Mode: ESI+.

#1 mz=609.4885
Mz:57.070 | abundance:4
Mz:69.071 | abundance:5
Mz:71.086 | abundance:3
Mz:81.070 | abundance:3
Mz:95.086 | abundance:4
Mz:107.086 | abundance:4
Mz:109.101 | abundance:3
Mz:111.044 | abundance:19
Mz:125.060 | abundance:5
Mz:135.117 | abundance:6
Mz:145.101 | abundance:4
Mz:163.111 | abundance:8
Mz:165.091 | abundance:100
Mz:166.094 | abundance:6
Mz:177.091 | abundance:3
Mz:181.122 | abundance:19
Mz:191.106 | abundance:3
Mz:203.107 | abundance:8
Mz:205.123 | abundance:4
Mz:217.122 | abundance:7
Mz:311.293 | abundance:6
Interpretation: Low-mass fragments fit 163.111 C11H15O+, 111.044 C6H7O2+. No confident formula. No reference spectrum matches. Elutes at 599 s.

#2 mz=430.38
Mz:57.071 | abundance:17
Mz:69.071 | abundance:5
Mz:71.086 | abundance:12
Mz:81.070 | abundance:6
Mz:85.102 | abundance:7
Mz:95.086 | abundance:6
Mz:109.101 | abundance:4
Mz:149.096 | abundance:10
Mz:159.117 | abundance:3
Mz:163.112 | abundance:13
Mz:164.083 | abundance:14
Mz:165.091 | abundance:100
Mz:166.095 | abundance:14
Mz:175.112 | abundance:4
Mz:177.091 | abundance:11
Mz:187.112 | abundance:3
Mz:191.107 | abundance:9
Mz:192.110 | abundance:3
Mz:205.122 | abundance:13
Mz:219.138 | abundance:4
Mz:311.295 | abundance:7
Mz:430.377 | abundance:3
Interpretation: Low-mass fragments fit 165.091 C10H13O2+, 163.112 C11H15O+, 149.096 C10H13O+, 95.086 C7H11+, 85.102 C6H13+, 81.070 C6H9+. No confident formula. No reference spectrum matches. Elutes at 600 s.

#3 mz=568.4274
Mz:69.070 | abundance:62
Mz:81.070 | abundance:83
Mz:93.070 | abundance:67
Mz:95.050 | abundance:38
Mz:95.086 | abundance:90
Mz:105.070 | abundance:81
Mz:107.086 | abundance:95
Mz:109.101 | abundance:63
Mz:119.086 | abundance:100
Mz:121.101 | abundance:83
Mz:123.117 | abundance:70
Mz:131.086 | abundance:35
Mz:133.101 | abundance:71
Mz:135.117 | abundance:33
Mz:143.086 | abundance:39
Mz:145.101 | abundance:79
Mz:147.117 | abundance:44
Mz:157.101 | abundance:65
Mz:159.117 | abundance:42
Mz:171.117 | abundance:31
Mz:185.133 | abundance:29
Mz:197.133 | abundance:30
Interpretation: Low-mass fragments fit 171.117 C13H15+, 159.117 C12H15+, 157.101 C12H13+, 147.117 C11H15+, 145.101 C11H13+, 143.086 C11H11+, 131.086 C10H11+, 123.117 C9H15+, 119.086 C9H11+, 109.101 C8H13+, 107.086 C8H11+, 105.070 C8H9+, 95.086 C7H11+, 95.050 C6H7O+, 93.070 C7H9+, 81.070 C6H9+. No confident formula. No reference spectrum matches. Elutes at 600 s.

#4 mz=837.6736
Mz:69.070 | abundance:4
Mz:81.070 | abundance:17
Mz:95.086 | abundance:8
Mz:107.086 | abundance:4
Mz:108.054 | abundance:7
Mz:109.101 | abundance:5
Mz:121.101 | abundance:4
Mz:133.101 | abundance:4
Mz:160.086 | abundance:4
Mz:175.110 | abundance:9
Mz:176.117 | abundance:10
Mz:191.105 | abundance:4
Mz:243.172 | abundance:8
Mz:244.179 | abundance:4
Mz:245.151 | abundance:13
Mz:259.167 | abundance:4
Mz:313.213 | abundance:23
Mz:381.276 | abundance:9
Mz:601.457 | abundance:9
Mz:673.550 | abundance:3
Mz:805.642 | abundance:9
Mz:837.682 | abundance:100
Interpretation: Low-mass fragments fit 109.101 C8H13+, 107.086 C8H11+, 95.086 C7H11+, 81.070 C6H9+. No confident formula. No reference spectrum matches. Elutes at 601 s.

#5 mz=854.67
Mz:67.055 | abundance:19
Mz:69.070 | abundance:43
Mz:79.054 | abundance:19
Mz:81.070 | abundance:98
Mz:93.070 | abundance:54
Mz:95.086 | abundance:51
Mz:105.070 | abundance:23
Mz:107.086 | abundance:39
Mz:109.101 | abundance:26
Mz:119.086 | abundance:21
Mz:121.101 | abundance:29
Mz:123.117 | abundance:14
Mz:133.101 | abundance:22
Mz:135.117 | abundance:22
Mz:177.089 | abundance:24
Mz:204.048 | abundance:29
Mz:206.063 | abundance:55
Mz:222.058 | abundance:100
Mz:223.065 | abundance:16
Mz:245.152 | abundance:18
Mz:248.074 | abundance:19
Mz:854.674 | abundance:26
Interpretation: Low-mass fragments fit 123.117 C9H15+, 119.086 C9H11+, 109.101 C8H13+, 107.086 C8H11+, 105.070 C8H9+, 95.086 C7H11+, 93.070 C7H9+, 81.070 C6H9+, 79.054 C6H7+, 67.055 C5H7+. No confident formula. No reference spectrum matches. Elutes at 601 s.

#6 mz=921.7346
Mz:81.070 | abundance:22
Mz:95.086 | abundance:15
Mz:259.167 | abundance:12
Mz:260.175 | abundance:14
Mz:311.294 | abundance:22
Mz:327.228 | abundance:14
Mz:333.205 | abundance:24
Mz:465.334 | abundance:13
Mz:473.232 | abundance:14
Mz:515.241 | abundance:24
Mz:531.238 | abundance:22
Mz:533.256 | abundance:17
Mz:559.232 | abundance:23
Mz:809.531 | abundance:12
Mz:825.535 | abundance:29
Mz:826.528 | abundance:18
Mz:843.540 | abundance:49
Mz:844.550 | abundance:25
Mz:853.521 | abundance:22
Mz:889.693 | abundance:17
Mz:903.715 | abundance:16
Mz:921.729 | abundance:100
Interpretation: Low-mass fragments fit 95.086 C7H11+, 81.070 C6H9+. No confident formula. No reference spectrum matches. Elutes at 601 s.

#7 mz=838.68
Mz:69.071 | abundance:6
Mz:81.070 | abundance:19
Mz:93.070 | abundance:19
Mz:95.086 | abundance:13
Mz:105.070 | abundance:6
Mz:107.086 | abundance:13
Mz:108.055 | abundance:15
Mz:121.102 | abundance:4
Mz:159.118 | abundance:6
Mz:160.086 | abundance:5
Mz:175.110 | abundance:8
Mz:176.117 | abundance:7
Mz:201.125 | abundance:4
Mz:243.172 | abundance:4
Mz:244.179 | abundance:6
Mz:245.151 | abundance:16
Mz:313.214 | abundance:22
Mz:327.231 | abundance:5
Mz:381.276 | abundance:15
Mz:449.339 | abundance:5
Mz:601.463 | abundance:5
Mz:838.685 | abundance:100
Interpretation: Low-mass fragments fit 107.086 C8H11+, 105.070 C8H9+, 95.086 C7H11+, 93.070 C7H9+. No confident formula. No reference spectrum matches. Elutes at 601 s.

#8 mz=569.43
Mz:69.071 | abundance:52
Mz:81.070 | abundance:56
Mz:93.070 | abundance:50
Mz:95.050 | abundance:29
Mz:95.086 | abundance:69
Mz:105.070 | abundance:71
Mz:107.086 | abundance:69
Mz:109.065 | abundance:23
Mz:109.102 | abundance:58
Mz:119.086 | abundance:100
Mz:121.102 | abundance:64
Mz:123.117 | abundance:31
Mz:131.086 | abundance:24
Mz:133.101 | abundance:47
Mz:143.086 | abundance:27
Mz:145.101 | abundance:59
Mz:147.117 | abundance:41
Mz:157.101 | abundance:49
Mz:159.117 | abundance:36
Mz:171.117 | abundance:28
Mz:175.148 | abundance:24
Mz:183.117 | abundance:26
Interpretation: Low-mass fragments fit 171.117 C13H15+, 159.117 C12H15+, 157.101 C12H13+, 147.117 C11H15+, 145.101 C11H13+, 143.086 C11H11+, 131.086 C10H11+, 123.117 C9H15+, 119.086 C9H11+, 109.102 C8H13+, 109.065 C7H9O+, 107.086 C8H11+, 105.070 C8H9+, 95.086 C7H11+, 95.050 C6H7O+, 93.070 C7H9+. No confident formula. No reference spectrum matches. Elutes at 601 s.

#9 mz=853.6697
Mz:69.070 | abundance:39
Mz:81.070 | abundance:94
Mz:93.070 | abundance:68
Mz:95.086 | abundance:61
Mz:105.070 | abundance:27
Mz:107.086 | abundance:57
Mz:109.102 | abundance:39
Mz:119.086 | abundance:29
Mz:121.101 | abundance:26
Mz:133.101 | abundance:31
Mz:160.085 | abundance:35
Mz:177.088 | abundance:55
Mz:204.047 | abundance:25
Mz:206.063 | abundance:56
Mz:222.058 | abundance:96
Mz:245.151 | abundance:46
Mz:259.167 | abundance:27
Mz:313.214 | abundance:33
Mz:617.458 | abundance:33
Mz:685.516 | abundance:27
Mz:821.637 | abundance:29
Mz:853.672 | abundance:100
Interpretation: Low-mass fragments fit 119.086 C9H11+, 109.102 C8H13+, 107.086 C8H11+, 105.070 C8H9+, 95.086 C7H11+, 93.070 C7H9+, 81.070 C6H9+, 69.070 C5H9+. No confident formula. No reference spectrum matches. Elutes at 602 s.

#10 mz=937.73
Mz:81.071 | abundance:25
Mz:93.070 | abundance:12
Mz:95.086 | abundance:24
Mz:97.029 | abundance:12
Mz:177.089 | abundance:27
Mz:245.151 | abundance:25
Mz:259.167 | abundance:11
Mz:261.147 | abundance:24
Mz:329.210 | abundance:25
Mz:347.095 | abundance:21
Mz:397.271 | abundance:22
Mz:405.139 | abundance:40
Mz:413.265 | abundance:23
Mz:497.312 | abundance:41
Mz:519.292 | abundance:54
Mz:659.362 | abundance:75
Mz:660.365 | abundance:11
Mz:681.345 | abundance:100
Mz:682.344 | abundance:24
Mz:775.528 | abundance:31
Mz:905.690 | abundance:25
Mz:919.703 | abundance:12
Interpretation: Low-mass fragments fit 97.029 C5H5O2+, 95.086 C7H11+. No confident formula. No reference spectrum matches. Elutes at 602 s.

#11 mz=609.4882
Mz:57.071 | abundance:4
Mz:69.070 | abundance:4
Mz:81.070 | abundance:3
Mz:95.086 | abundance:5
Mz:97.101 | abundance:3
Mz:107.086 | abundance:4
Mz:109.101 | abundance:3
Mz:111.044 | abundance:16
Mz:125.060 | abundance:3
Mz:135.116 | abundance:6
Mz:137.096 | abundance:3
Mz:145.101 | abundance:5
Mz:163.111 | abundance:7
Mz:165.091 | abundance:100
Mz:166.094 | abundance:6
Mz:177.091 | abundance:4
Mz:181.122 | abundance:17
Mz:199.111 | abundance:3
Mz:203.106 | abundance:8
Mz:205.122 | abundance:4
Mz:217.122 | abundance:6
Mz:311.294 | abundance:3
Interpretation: Low-mass fragments fit 111.044 C6H7O2+, 95.086 C7H11+. No confident formula. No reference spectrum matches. Elutes at 603 s.

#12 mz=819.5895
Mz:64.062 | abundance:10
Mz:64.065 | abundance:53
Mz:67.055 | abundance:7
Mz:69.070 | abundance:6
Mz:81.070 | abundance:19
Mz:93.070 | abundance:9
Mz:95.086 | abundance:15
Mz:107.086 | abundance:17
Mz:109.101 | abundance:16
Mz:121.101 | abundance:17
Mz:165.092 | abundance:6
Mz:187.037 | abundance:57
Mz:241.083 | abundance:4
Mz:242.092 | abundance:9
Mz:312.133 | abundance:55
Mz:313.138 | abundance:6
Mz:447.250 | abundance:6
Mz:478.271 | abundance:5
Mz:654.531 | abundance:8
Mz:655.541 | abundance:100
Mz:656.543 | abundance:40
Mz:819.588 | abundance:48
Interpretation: Low-mass fragments fit 109.101 C8H13+, 107.086 C8H11+, 95.086 C7H11+, 93.070 C7H9+, 81.070 C6H9+, 69.070 C5H9+, 67.055 C5H7+. No confident formula. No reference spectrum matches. Elutes at 603 s.

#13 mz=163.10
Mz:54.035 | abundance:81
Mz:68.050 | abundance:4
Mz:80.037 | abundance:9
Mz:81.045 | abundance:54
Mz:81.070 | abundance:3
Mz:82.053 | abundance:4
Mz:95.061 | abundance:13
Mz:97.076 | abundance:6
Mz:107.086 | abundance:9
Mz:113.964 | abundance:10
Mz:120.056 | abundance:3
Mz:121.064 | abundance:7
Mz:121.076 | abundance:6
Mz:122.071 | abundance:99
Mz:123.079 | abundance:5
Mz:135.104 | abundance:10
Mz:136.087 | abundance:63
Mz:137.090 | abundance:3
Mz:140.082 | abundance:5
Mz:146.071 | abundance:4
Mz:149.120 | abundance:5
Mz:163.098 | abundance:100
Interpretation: Low-mass fragments fit 107.086 C8H11+, 95.061 C5H7N2+, 81.045 C4H5N2+. No confident formula. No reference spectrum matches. Elutes at 603 s.

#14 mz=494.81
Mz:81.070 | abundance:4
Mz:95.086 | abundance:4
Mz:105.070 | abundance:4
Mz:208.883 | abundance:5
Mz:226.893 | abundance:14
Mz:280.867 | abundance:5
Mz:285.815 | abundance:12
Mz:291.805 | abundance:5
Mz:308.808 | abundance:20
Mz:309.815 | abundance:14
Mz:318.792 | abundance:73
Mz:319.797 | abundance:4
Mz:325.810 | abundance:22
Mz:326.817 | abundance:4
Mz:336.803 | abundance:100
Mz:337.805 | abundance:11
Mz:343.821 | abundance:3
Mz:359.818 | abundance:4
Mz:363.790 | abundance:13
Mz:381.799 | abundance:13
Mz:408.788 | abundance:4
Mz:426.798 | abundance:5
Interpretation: Likely inorganic or metal-containing ion. Elutes at 603 s.

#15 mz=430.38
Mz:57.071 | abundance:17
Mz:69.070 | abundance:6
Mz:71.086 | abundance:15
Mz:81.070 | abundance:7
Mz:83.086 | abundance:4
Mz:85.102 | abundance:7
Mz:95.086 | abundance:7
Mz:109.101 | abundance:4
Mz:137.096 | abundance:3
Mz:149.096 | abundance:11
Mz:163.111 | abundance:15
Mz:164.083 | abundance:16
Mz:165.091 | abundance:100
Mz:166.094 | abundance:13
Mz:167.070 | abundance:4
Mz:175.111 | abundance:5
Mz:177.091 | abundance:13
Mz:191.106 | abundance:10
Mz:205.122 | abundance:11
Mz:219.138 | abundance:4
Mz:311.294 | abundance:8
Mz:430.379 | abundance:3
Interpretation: Low-mass fragments fit 163.111 C11H15O+, 149.096 C10H13O+, 95.086 C7H11+, 85.102 C6H13+, 81.070 C6H9+, 71.086 C5H11+. No confident formula. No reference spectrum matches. Elutes at 604 s.

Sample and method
Organism or sample type: Euphorbiaceae
Mass spectrometer: Q-Exactive Plus
Preparation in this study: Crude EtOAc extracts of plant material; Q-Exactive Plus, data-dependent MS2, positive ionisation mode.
Method: Q-Exactive Plus, ddMS2, positive mode
Material: plant crude extract
Setting: New Caledonia
Extract: ethyl acetate
Study: New Caledonian Euphorbiaceae part1
